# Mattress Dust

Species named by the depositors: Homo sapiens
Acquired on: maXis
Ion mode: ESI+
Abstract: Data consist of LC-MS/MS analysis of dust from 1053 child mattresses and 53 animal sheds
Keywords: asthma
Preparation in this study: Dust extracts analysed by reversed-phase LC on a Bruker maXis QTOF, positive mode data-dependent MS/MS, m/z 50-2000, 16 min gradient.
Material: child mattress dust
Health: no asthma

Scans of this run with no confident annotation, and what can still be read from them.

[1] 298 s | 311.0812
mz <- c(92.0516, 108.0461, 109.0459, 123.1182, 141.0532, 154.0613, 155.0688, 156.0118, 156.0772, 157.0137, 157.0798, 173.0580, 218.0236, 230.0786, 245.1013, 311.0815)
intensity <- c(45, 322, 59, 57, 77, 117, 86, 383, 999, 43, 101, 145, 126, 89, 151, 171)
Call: [M+H]+ of C12H14N4O4S, probably Sulfadimethoxine, COc1cc(NS(=O)(=O)c2ccc(N)cc2)nc(OC)n1.
Candidates for C12H14N4O4S [M+H]+, with the chance of each: 0.78 Sulfadimethoxine, COc1cc(NS(=O)(=O)c2ccc(N)cc2)nc(OC)n1; 0.09 sulphamoprine, COc1cc(OC)nc(NS(=O)(=O)c2ccc(N)cc2)n1; 0.05 Sulfadoxine, COc1ncnc(NS(=O)(=O)c2ccc(N)cc2)c1OC; 0.08 something else
Annotated peaks: 92.0516 C3H10NS+; 123.1182 C9H15+; 154.0613 C6H8N3O2+ (*Nc1cc(OC)nc(OC)n1); 156.0118 C6H6NO2S+ (*S(=O)(=O)c1ccc(N)cc1); 156.0772 C6H10N3O2+ (*Nc1cc(OC)nc(OC)n1); 218.0236 C6H8N3O4S+ (*S(=O)(=O)Nc1cc(OC)nc(OC)n1); 245.1013 C12H13N4O2+ (H2O2S lost); 311.0815 precursor

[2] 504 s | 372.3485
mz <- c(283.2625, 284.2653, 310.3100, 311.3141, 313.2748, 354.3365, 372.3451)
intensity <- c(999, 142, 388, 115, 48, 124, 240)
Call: Ion C22H46NO3+, likely [M+H]+ of C22H45NO3; structure open.
Candidates for C22H46NO3 [M]+, with the chance of each: 0.11 2-hexadecanoyloxyethyl-(2-hydroxyethyl)-dimethylazanium, CCCCCCCCCCCCCCCC(=O)OCC[N+](C)(C)CCO; 0.89 something else
Annotated peaks: 283.2625 C18H35O2+ (C4H11NO lost); 310.3100 C20H40NO+ (C2H6O2 lost); 313.2748 C19H37O3+ (C3H9N lost); 354.3365 C22H44NO2+ (H2O lost); 372.3451 precursor

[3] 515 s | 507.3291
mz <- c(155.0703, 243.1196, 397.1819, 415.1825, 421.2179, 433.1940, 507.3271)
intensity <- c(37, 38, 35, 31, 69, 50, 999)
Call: Ion formula C29H47O7+; adduct and structure open. A better scan would help confirm this.
